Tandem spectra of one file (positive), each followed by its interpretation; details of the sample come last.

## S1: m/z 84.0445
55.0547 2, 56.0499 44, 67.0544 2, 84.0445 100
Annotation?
C4H6NO+; most likely C4H5NO as [M+H]+. No structure assigned. Elutes at 63 s.
Peak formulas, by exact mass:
- 56.0499 C3H6N+
- 84.0445 precursor

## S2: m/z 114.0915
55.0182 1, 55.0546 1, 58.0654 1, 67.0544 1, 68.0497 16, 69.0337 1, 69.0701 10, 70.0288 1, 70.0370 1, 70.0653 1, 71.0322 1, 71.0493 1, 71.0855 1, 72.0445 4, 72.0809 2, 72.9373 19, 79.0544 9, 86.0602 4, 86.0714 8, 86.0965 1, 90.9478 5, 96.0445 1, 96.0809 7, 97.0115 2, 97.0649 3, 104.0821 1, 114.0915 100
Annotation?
Tentatively Caprolactam, OC1=NCCCCC1 (C6H11NO, [M+H]+). Elutes at 63 s.
Ranked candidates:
- Caprolactam, OC1=NCCCCC1 as [M+H]+: 0.68
- Aminocaproic acid, NCCCCCC(=O)O as [M+H-H2O]+: 0.04
- something else: 0.28
Peak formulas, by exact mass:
- 55.0182 C3H3O+
- 55.0546 C4H7+
- 58.0654 C3H8N+
- 67.0544 C5H7+
- 68.0497 C4H6N+
- 69.0337 C4H5O+
- 69.0701 C5H9+
- 70.0288 C3H4NO+
- 70.0653 C4H8N+
- 71.0855 C5H11+
- 72.0445 C3H6NO+
- 72.0809 C4H10N+
- 79.0544 C6H7+
- 86.0602 C4H8NO+
- 86.0965 C5H12N+
- 96.0809 C6H10N+
- 97.0649 C6H9O+
- 114.0915 precursor

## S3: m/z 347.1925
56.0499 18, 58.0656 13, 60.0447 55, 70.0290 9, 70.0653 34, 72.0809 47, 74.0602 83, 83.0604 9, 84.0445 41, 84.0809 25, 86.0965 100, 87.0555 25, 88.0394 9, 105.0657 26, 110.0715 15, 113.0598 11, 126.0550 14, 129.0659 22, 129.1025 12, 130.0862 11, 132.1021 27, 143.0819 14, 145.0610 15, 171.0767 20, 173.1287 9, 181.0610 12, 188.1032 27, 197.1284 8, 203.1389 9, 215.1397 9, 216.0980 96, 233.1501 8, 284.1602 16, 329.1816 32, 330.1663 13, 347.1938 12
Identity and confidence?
[M+H]+ of C14H26N4O6; a weak lead is Ser-Gln-Ile, CCC(C)C(NC(=O)C(CCC(N)=O)NC(=O)C(N)CO)C(=O)O or something close to it. Elutes at 68 s.
Ranked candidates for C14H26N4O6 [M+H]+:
- Ser-Gln-Ile, CCC(C)C(NC(=O)C(CCC(N)=O)NC(=O)C(N)CO)C(=O)O: 0.13
- Ser-Gln-Leu, CC(C)CC(NC(=O)C(CCC(N)=O)NC(=O)C(N)CO)C(=O)O: 0.10
- something else: 0.77
Peak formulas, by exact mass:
- 56.0499 C3H6N+
- 58.0656 C3H8N+
- 60.0447 C2H6NO+
- 70.0290 C3H4NO+
- 70.0653 C4H8N+
- 72.0809 C4H10N+
- 74.0602 C3H8NO+
- 83.0604 C4H7N2+
- 84.0445 C4H6NO+
- 84.0809 C5H10N+
- 86.0965 C5H12N+
- 87.0555 C3H7N2O+
- 88.0394 C3H6NO2+
- 105.0657 C3H9N2O2+
- 110.0715 C5H8N3+
- 113.0598 C6H9O2+
- 126.0550 C6H8NO2+
- 129.0659 C5H9N2O2+
- 129.1025 C6H13N2O+
- 130.0862 C6H12NO2+
- 132.1021 C6H14NO2+
- 143.0819 C6H11N2O2+
- 145.0610 C5H9N2O3+
- 171.0767 C7H11N2O3+
- 173.1287 C8H17N2O2+
- 181.0610 C8H9N2O3+
- 188.1032 C7H14N3O3+
- 197.1284 C10H17N2O2+
- 203.1389 C9H19N2O3+
- 215.1397 C10H19N2O3+
- 216.0980 C8H14N3O4+
- 233.1501 C10H21N2O4+
- 284.1602 C13H22N3O4+
- 329.1816 C14H25N4O5+
- 330.1663 C14H24N3O6+
- 347.1938 precursor

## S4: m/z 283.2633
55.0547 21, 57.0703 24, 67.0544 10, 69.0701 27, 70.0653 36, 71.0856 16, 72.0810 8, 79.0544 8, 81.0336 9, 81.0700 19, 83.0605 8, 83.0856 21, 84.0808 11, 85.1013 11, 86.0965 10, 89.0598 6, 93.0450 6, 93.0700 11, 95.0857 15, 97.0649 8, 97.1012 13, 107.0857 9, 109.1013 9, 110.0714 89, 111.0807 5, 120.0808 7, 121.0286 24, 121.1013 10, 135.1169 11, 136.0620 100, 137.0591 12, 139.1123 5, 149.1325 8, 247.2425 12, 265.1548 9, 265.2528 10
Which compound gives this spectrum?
Precursor loses 2 H2O to 247.2425. Small ions: 139.1123 C9H15O+, 111.0807 C7H11O+, 109.1013 C8H13+, 97.1012 C7H13+, 97.0649 C6H9O+, 95.0857 C7H11+, 89.0598 C4H9O2+, 85.1013 C6H13+, 83.0856 C6H11+, 83.0605 C4H7N2+, 81.0700 C6H9+, 81.0336 C5H5O+, 79.0544 C6H7+, 72.0810 C4H10N+, 71.0856 C5H11+, 70.0653 C4H8N+, 69.0701 C5H9+, 67.0544 C5H7+, 57.0703 C4H9+, 55.0547 C4H7+. Commonly read as 70.0653 (proline immonium), though other structures fit. Elutes at 69 s.

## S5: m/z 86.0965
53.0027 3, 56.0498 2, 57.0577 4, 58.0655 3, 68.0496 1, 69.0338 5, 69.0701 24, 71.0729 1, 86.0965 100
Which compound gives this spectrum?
C5H12N+; most likely C5H11N as [M+H]+. No structure assigned. Elutes at 70 s.
Ranked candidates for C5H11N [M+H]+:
- pentan-2-imine, CCCC(C)=N: 0.06
- Piperidine, C1CCNCC1: 0.06
- something else: 0.88
Peak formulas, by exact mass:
- 56.0498 C3H6N+
- 58.0655 C3H8N+
- 69.0701 C5H9+
- 86.0965 precursor

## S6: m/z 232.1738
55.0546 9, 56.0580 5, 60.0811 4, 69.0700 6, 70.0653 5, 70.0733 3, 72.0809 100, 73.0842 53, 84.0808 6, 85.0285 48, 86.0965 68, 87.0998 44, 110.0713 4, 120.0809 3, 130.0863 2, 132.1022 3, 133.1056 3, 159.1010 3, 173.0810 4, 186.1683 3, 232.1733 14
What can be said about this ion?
[M+H]+ of C11H22N2O3; a weak lead is ValylIsoleucine, CCC(C)C(NC(=O)C(N)C(C)C)C(=O)O or something close to it. Class: Carboxylic acids and derivatives. What was isolated is the M+1 isotope of that ion. Elutes at 72 s.

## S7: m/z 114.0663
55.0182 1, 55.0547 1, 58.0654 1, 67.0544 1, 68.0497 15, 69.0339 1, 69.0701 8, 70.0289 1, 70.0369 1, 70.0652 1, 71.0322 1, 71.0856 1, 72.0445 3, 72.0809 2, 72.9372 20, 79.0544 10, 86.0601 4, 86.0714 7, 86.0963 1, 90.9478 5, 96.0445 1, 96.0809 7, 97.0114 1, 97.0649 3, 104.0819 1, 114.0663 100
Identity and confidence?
Ion formula C4H8N3O+; adduct and structure open. Elutes at 74 s.

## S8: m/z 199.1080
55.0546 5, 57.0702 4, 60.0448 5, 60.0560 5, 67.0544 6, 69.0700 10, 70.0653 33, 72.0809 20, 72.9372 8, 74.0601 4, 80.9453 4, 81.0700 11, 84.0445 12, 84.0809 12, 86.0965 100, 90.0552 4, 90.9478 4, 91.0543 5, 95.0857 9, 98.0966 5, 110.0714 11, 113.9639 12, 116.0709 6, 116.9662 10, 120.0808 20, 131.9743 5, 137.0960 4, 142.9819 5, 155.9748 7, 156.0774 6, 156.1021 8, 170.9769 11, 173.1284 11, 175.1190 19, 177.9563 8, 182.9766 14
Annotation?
Best ion formula, uncertain: C9H15N2O3+. Elutes at 75 s.
Peak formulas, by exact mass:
- 55.0546 C4H7+
- 57.0702 C4H9+
- 60.0448 C2H6NO+
- 67.0544 C5H7+
- 69.0700 C5H9+
- 70.0653 C4H8N+
- 72.0809 C4H10N+
- 74.0601 C3H8NO+
- 81.0700 C6H9+
- 84.0445 C4H6NO+
- 84.0809 C5H10N+
- 86.0965 C5H12N+
- 90.0552 C3H8NO2+
- 91.0543 C7H7+
- 95.0857 C7H11+
- 98.0966 C6H12N+
- 116.0709 C5H10NO2+
- 120.0808 C8H10N+
- 156.1021 C8H14NO2+

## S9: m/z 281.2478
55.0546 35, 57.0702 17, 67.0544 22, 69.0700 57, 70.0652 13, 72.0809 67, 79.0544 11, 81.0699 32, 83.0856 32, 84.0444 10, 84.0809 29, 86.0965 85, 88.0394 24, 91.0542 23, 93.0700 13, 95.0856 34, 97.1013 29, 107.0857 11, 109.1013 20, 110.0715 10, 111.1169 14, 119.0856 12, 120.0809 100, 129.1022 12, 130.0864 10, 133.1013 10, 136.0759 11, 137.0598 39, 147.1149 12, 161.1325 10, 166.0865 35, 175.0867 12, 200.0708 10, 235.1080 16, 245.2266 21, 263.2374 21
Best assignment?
Precursor loses H2O to 263.2374, 2 H2O to 245.2266. Small ions: 111.1169 C8H15+, 109.1013 C8H13+, 107.0857 C8H11+, 97.1013 C7H13+, 95.0856 C7H11+, 93.0700 C7H9+, 83.0856 C6H11+, 81.0699 C6H9+, 79.0544 C6H7+, 72.0809 C4H10N+, 70.0652 C4H8N+, 69.0700 C5H9+, 67.0544 C5H7+, 57.0702 C4H9+, 55.0546 C4H7+. Elutes at 77 s.

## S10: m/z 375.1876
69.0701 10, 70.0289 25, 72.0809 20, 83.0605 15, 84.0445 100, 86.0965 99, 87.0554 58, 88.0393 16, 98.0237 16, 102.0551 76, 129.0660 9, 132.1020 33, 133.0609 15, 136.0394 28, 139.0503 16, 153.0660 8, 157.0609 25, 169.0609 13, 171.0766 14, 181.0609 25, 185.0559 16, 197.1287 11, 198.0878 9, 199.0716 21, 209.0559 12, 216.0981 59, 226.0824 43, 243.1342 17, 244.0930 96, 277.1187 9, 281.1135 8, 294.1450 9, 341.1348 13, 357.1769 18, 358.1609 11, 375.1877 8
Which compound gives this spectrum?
[M+H]+ of C15H26N4O7; a weak lead is Asn-Glu-Ile, CCC(C)C(NC(=O)C(CCC(=O)O)NC(=O)C(N)CC(N)=O)C(=O)O or something close to it. Class: Polypeptides. Elutes at 79 s.
Ranked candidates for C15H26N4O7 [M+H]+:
- Asn-Glu-Ile, CCC(C)C(NC(=O)C(CCC(=O)O)NC(=O)C(N)CC(N)=O)C(=O)O: 0.34
- Asn-Glu-Leu, CC(C)CC(NC(=O)C(CCC(=O)O)NC(=O)C(N)CC(N)=O)C(=O)O: 0.03
- something else: 0.63
Peak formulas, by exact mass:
- 69.0701 C5H9+
- 70.0289 C3H4NO+
- 72.0809 C4H10N+
- 83.0605 C4H7N2+
- 84.0445 C4H6NO+
- 86.0965 C5H12N+
- 87.0554 C3H7N2O+
- 88.0393 C3H6NO2+
- 98.0237 C4H4NO2+
- 102.0551 C4H8NO2+
- 129.0660 C5H9N2O2+
- 132.1020 C6H14NO2+
- 133.0609 C4H9N2O3+
- 136.0394 C7H6NO2+
- 139.0503 C6H7N2O2+
- 153.0660 C7H9N2O2+
- 157.0609 C6H9N2O3+
- 169.0609 C7H9N2O3+
- 171.0766 C7H11N2O3+
- 181.0609 C8H9N2O3+
- 185.0559 C7H9N2O4+
- 197.1287 C10H17N2O2+
- 198.0878 C8H12N3O3+
- 199.0716 C8H11N2O4+
- 216.0981 C8H14N3O4+
- 226.0824 C9H12N3O4+
- 243.1342 C11H19N2O4+
- 244.0930 C9H14N3O5+
- 277.1187 C14H17N2O4+
- 281.1135 C13H17N2O5+
- 294.1450 C14H20N3O4+
- 357.1769 C15H25N4O6+
- 358.1609 C15H24N3O7+
- 375.1877 precursor

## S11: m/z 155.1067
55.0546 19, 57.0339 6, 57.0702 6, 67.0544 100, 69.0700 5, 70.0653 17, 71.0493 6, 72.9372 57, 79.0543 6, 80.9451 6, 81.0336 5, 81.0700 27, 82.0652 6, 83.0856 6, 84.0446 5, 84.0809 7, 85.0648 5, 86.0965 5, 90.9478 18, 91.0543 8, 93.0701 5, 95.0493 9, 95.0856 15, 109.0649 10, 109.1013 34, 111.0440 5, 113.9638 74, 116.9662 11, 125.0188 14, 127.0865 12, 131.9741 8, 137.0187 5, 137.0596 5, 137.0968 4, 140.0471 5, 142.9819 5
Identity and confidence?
Precursor loses CH2O2 to 109.1013, C2H4O2 to 95.0856. Small ions: 127.0865 C6H11N2O+, 109.1013 C8H13+, 109.0649 C7H9O+, 95.0856 C7H11+, 95.0493 C6H7O+, 86.0965 C5H12N+, 85.0648 C5H9O+, 84.0809 C5H10N+, 84.0446 C4H6NO+, 83.0856 C6H11+, 82.0652 C5H8N+, 81.0700 C6H9+, 81.0336 C5H5O+, 79.0543 C6H7+, 71.0493 C4H7O+, 67.0544 C5H7+, 57.0702 C4H9+, 57.0339 C3H5O+, 55.0546 C4H7+. Elutes at 82 s.

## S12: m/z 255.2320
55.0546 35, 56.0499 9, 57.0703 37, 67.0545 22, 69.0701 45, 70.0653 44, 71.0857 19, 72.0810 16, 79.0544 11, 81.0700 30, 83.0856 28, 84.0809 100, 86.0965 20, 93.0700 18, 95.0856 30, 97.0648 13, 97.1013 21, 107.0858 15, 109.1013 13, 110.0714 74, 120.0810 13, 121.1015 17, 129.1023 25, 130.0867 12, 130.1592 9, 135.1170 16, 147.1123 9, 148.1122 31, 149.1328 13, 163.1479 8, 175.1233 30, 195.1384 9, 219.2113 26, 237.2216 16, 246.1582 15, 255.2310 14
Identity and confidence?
Precursor loses H2O to 237.2216, 2 H2O to 219.2113. Small ions: 109.1013 C8H13+, 97.1013 C7H13+, 97.0648 C6H9O+, 95.0856 C7H11+, 83.0856 C6H11+, 81.0700 C6H9+, 71.0857 C5H11+, 69.0701 C5H9+, 67.0545 C5H7+, 57.0703 C4H9+, 55.0546 C4H7+. Elutes at 84 s.

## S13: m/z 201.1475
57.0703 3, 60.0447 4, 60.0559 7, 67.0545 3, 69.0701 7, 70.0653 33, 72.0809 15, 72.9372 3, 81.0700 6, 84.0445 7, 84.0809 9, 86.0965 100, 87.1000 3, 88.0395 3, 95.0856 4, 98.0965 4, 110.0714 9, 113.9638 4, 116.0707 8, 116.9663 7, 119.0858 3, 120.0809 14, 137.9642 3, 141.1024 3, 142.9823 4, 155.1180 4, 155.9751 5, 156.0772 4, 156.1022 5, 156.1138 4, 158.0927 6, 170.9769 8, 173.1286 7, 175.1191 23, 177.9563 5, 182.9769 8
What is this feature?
Small ions: 173.1286 C8H17N2O2+, 158.0927 C6H12N3O2+, 110.0714 C5H8N3+, 81.0700 C6H9+, 69.0701 C5H9+. Elutes at 85 s.

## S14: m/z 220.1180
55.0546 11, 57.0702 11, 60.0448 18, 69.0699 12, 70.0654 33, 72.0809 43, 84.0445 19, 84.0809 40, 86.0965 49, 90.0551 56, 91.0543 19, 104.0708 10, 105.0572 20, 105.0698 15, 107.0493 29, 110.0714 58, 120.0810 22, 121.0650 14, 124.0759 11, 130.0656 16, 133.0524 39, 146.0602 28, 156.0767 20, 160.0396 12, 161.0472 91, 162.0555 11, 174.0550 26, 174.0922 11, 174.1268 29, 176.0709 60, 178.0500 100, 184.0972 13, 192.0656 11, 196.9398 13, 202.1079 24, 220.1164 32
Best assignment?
Ion formula C9H18NO5+; adduct and structure open. Elutes at 87 s.
Peak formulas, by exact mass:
- 55.0546 C4H7+
- 57.0702 C4H9+
- 60.0448 C2H6NO+
- 69.0699 C5H9+
- 70.0654 C4H8N+
- 72.0809 C4H10N+
- 84.0445 C4H6NO+
- 84.0809 C5H10N+
- 86.0965 C5H12N+
- 90.0551 C3H8NO2+
- 91.0543 C7H7+
- 104.0708 C4H10NO2+
- 105.0572 C7H7N+•
- 105.0698 C8H9+
- 107.0493 C7H7O+
- 120.0810 C8H10N+
- 121.0650 C8H9O+
- 124.0759 C7H10NO+
- 130.0656 C9H8N+
- 133.0524 C8H7NO+•
- 184.0972 C9H14NO3+
- 202.1079 C9H16NO4+
- 220.1164 precursor

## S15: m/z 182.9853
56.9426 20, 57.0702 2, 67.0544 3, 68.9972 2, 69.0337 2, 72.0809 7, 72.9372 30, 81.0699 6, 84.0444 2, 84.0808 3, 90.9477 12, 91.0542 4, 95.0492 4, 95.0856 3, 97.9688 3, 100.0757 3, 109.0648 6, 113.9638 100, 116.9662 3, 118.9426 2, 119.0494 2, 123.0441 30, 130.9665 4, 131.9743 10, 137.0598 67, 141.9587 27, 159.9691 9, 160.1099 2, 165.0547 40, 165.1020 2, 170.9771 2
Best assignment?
Likely inorganic or metal-containing ion. Elutes at 88 s.

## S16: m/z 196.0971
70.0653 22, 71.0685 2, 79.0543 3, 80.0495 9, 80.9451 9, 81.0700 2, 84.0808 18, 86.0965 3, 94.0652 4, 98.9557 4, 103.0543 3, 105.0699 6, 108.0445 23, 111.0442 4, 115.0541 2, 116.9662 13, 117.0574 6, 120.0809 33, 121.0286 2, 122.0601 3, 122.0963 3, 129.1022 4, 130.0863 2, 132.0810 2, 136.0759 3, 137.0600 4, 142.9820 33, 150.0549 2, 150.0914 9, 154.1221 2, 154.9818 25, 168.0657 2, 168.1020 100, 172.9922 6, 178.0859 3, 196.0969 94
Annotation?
Tentatively Tyrosine methyl ester, COC(=O)C(N)Cc1ccc(O)cc1 (C10H13NO3, [M+H]+). This scan alone may not settle the call. Elutes at 89 s.
Ranked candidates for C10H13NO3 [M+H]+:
- Tyrosine methyl ester, COC(=O)C(N)Cc1ccc(O)cc1: 0.53
- something else: 0.47
Peak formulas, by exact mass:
- 70.0653 C4H8N+
- 80.0495 C5H6N+
- 84.0808 C5H10N+
- 105.0699 C8H9+
- 108.0445 C6H6NO+
- 120.0809 C8H10N+
- 150.0914 C9H12NO+
- 168.1020 C9H14NO2+
- 196.0969 precursor

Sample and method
Organism: Mus musculus
Instrument: Q Exactive
Study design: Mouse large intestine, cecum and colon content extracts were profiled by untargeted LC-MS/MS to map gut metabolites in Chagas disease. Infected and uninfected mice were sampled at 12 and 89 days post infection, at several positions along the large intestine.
Treatment: Trypanosoma cruzi infection
Time: 12 days post infection
Method: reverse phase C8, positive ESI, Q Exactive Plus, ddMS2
Material: colon contents
Study: Mice GIMap Large-Intestine Positive
